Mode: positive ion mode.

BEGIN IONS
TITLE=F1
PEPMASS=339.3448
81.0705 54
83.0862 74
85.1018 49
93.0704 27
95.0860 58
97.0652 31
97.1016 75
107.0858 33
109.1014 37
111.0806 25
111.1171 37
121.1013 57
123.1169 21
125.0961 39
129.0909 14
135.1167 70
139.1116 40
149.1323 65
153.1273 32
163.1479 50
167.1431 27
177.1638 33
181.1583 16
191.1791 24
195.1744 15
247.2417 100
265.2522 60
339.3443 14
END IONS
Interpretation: Ion formula C22H44NO+; adduct and structure open. What was isolated is the M+1 isotope of that ion. Confidence 0.96. It comes off at 624 s.

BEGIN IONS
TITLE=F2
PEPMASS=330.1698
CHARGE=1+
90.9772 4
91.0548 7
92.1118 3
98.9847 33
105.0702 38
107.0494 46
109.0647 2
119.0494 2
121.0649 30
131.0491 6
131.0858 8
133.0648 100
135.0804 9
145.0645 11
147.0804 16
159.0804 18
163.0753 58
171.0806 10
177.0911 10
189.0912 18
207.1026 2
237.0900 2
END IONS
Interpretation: [M+NH4]+ of C19H20O4; a weak lead is c1cc(OCC2CO2)ccc1Cc1ccc(OCC2CO2)cc1 or something close to it. Class: Benzene and substituted derivatives. Confidence 0.57. It comes off at 625 s.
Possible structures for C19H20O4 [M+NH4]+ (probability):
  c1cc(OCC2CO2)ccc1Cc1ccc(OCC2CO2)cc1 15%
  c1ccc(OCC2CO2)c(Cc2ccccc2OCC2CO2)c1 12%
  c1ccc(OCC2CO2)c(Cc2ccc(OCC3CO3)cc2)c1 7%
  other 66%
Annotated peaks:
  m/z 189.0912 C12H13O2+
  m/z 177.0911 C11H13O2+
  m/z 171.0806 C12H11O+
  m/z 163.0753 C10H11O2+
  m/z 159.0804 C11H11O+
  m/z 147.0804 C10H11O+
  m/z 145.0645 C10H9O+
  m/z 135.0804 C9H11O+
  m/z 133.0648 C9H9O+
  m/z 131.0858 C10H11+
  m/z 131.0491 C9H7O+
  m/z 121.0649 C8H9O+
  m/z 107.0494 C7H7O+
  m/z 105.0702 C8H9+
  m/z 91.0548 C7H7+

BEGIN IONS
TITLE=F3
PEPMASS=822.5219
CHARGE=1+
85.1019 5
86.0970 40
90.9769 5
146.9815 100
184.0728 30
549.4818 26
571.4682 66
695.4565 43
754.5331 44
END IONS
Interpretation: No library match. No confident formula. Fragments with one fitting formula: 86.0970 C5H12N+, 85.1019 C6H13+. It comes off at 626 s.

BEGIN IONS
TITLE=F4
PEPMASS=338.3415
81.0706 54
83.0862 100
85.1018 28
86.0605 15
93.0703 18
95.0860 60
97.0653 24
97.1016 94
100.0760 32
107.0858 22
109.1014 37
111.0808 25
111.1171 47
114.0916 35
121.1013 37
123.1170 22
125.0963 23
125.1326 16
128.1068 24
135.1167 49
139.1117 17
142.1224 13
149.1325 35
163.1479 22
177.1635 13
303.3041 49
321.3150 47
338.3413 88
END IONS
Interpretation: C22H44NO+; most likely C22H43NO as [M+H]+. No structure assigned. Class: Fatty Acyls. Confidence 0.98. It comes off at 626 s.
Annotated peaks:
  m/z 338.3413 C22H44NO+ (precursor)
  m/z 177.1635 C13H21+
  m/z 163.1479 C12H19+
  m/z 149.1325 C11H17+
  m/z 142.1224 C8H16NO+
  m/z 139.1117 C9H15O+
  m/z 135.1167 C10H15+
  m/z 128.1068 C7H14NO+
  m/z 125.1326 C9H17+
  m/z 125.0963 C8H13O+
  m/z 123.1170 C9H15+
  m/z 121.1013 C9H13+
  m/z 114.0916 C6H12NO+
  m/z 111.1171 C8H15+
  m/z 111.0808 C7H11O+
  m/z 109.1014 C8H13+
  m/z 107.0858 C8H11+
  m/z 100.0760 C5H10NO+
  m/z 97.1016 C7H13+
  m/z 97.0653 C6H9O+
  m/z 95.0860 C7H11+
  m/z 93.0703 C7H9+
  m/z 86.0605 C4H8NO+
  m/z 85.1018 C6H13+
  m/z 83.0862 C6H11+
  m/z 81.0706 C6H9+

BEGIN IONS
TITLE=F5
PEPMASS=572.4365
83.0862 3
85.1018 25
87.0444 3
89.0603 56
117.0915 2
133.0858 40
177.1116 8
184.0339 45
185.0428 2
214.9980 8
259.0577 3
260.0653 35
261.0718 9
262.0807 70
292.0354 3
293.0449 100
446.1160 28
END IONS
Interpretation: Ion formula C28H62NO10+; adduct and structure open. It comes off at 629 s.

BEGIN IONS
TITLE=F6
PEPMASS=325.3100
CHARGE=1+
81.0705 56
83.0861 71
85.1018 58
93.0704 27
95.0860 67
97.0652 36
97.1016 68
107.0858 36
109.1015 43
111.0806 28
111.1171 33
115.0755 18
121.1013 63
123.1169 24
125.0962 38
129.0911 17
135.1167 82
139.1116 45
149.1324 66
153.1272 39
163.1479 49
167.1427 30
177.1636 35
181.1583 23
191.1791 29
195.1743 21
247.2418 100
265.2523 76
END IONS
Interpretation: Ion formula C21H41O2+; adduct and structure open. Confidence 1.00. It comes off at 630 s.
Annotated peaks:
  m/z 195.1743 C13H23O+
  m/z 177.1636 C13H21+
  m/z 167.1427 C11H19O+
  m/z 163.1479 C12H19+
  m/z 153.1272 C10H17O+
  m/z 149.1324 C11H17+
  m/z 139.1116 C9H15O+
  m/z 135.1167 C10H15+
  m/z 129.0911 C7H13O2+
  m/z 125.0962 C8H13O+
  m/z 123.1169 C9H15+
  m/z 121.1013 C9H13+
  m/z 115.0755 C6H11O2+
  m/z 111.1171 C8H15+
  m/z 111.0806 C7H11O+
  m/z 109.1015 C8H13+
  m/z 107.0858 C8H11+
  m/z 97.1016 C7H13+
  m/z 97.0652 C6H9O+
  m/z 95.0860 C7H11+
  m/z 93.0704 C7H9+
  m/z 85.1018 C6H13+
  m/z 83.0861 C6H11+
  m/z 81.0705 C6H9+

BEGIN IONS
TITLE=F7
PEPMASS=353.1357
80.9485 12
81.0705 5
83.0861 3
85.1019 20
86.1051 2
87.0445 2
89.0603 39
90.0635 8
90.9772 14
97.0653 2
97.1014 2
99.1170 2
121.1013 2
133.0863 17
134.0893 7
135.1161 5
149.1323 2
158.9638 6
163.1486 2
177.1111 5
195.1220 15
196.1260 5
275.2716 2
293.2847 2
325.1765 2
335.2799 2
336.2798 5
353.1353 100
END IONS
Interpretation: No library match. No confident formula. Fragments with one fitting formula: 133.0863 C6H13O3+, 99.1170 C7H15+, 97.1014 C7H13+, 89.0603 C4H9O2+, 85.1019 C6H13+, 83.0861 C6H11+, 81.0705 C6H9+. Commonly read as 133.0863 (polyethylene glycol unit), 89.0603 (polyethylene glycol unit), though other structures fit. It comes off at 631 s.

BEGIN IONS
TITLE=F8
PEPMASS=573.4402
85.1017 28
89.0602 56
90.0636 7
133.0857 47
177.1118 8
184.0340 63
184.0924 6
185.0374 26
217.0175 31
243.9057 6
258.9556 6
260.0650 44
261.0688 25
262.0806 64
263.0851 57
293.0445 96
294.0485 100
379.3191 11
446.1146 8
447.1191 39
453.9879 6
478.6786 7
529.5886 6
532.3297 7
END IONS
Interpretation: Ion formula C28H62NO10+; adduct and structure open. What was isolated is the M+1 isotope of that ion. It comes off at 633 s.

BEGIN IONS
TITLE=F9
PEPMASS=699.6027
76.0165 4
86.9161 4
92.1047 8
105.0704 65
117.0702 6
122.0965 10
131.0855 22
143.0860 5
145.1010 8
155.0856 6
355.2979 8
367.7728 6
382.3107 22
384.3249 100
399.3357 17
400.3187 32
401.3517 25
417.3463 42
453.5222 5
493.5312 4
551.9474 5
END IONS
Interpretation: Best ion formula, uncertain: C44H79N2O4+. Confidence 0.64. It comes off at 634 s.
Possible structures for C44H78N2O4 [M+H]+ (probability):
  CCCCCCC(O)CC=CCCCCCCCC(=O)NCc1cccc(CNC(=O)CCCCCCCCCCC(O)CCCCCC)c1 (in silico) 15%
  other 85%
Annotated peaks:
  m/z 382.3107 C26H40NO+
  m/z 355.2979 C20H39N2O3+
  m/z 155.0856 C12H11+
  m/z 145.1010 C11H13+
  m/z 143.0860 C11H11+
  m/z 131.0855 C10H11+
  m/z 122.0965 C8H12N+
  m/z 117.0702 C9H9+
  m/z 105.0704 C8H9+

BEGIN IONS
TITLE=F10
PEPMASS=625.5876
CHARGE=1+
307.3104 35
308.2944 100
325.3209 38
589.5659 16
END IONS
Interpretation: Ion formula C38H77N2O4+; adduct and structure open. It comes off at 637 s.

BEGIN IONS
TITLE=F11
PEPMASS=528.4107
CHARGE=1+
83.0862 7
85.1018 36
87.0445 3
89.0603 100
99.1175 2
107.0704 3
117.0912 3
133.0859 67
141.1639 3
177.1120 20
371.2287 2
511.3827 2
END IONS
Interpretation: [M+NH4]+ of C26H54O9; a weak lead is CCCCCCCCCCOCCOCCOCCOCCOCCOCCOCCOCCO or something close to it. Class: Organooxygen compounds. Confidence 0.52. It comes off at 638 s.
Possible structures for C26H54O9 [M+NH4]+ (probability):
  CCCCCCCCCCOCCOCCOCCOCCOCCOCCOCCOCCO 47%
  CC(C)CCCCCCCOCCOCCOCCOCCOCCOCCOCCOCCO 8%
  CCCCCC(CCC)COCCOCCOCCOCCOCCOCCOCCOCCO 4%
  other 41%
Annotated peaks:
  m/z 177.1120 C8H17O4+
  m/z 133.0859 C6H13O3+
  m/z 89.0603 C4H9O2+
  m/z 85.1018 C6H13+
  m/z 83.0862 C6H11+

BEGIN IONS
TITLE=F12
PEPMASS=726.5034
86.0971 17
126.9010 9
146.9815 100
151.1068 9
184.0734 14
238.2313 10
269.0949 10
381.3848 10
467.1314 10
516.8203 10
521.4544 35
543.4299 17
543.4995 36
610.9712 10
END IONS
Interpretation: Probably PC 30:1, C38H74NO8P, as [M+Na]+. Confidence 0.74. It comes off at 639 s.
Annotated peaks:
  m/z 543.4995 C33H67O5+
  m/z 521.4544 C31H62NaO4+
  m/z 146.9815 C2H5NaO4P+
  m/z 86.0971 C5H12N+

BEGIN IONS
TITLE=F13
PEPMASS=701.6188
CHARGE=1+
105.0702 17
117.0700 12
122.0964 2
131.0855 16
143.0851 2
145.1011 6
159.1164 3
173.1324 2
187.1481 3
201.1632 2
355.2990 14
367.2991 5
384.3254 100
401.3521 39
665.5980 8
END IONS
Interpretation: Best ion formula, uncertain: C44H81N2O4+. Class: Fatty Acyls. Confidence 0.67. It comes off at 639 s.
Possible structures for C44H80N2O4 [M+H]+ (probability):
  CCCCCCC(O)CCCCCCCCCCC(=O)NCc1cccc(CNC(=O)CCCCCCCCCCC(O)CCCCCC)c1 33%
  other 67%
Annotated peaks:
  m/z 145.1011 C11H13+
  m/z 131.0855 C10H11+
  m/z 117.0700 C9H9+
  m/z 105.0702 C8H9+

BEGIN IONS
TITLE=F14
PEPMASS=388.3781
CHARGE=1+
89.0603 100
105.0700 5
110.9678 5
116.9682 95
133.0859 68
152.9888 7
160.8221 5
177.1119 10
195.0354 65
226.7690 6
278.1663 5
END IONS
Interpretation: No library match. No confident formula. Fragments with one fitting formula: 133.0859 C6H13O3+, 105.0700 C8H9+, 89.0603 C4H9O2+. Commonly read as 133.0859 (polyethylene glycol unit), 89.0603 (polyethylene glycol unit), though other structures fit. It comes off at 642 s.

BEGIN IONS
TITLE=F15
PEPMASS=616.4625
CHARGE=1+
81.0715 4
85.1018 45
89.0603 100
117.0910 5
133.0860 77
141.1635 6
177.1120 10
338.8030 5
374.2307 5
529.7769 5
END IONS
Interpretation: [M+NH4]+ of C30H62O11; a weak lead is CCCCCCCCCCOCCOCCOCCOCCOCCOCCOCCOCCOCCOCCO or something close to it. Class: Organooxygen compounds. Confidence 0.52. It comes off at 642 s.
Possible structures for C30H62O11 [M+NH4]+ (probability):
  CCCCCCCCCCOCCOCCOCCOCCOCCOCCOCCOCCOCCOCCO 36%
  other 64%
Annotated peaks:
  m/z 177.1120 C8H17O4+
  m/z 141.1635 C10H21+
  m/z 133.0860 C6H13O3+
  m/z 117.0910 C6H13O2+
  m/z 89.0603 C4H9O2+
  m/z 85.1018 C6H13+

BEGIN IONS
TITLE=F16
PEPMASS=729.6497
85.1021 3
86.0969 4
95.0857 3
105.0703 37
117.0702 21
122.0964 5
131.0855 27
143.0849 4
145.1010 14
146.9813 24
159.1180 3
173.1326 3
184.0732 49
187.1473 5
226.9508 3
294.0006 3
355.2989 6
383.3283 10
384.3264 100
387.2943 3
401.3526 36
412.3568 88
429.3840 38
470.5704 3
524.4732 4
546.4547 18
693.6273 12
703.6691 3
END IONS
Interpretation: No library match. No confident formula. Fragments with one fitting formula: 131.0855 C10H11+, 117.0702 C9H9+, 105.0703 C8H9+. It comes off at 644 s.

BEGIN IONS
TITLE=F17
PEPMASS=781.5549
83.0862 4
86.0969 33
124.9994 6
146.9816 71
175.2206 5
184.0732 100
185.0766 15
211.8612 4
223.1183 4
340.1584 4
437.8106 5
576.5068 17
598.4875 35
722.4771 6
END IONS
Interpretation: Ion formula C42H80NNaO8P+; adduct and structure open. What was isolated is the M+1 isotope of that ion. Confidence 0.97. It comes off at 644 s.

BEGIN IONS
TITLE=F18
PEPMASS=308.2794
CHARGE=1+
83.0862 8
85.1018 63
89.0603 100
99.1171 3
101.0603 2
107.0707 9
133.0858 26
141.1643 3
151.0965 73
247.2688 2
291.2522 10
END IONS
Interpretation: [M+NH4]+ of C16H34O4; a weak lead is 2-[2-(2-decoxyethoxy)ethoxy]ethanol, CCCCCCCCCCOCCOCCOCCO or something close to it. Confidence 0.52. It comes off at 646 s.
Possible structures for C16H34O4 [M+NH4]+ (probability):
  2-[2-(2-decoxyethoxy)ethoxy]ethanol, CCCCCCCCCCOCCOCCOCCO 44%
  2-[2-[2-(8-methylnonoxy)ethoxy]ethoxy]ethanol, CC(C)CCCCCCCOCCOCCOCCO 11%
  other 45%
Annotated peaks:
  m/z 151.0965 C6H15O4+
  m/z 107.0707 C4H11O3+
  m/z 85.1018 C6H13+
  m/z 83.0862 C6H11+

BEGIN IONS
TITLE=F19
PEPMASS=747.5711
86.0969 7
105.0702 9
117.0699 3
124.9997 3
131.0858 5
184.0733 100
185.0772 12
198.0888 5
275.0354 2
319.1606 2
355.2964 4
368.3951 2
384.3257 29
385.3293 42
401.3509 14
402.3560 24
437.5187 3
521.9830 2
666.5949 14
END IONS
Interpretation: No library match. No confident formula. Fragments with one fitting formula: 105.0702 C8H9+, 86.0969 C5H12N+. It comes off at 646 s.

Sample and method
Sample origin: Homo sapiens
Acquired on: Exactive (Thermo Scientific)
Sample metadata: strain: HepG2; treatment: untreated control; material: hepatoma cells; extract: chloroform/methanol
Study: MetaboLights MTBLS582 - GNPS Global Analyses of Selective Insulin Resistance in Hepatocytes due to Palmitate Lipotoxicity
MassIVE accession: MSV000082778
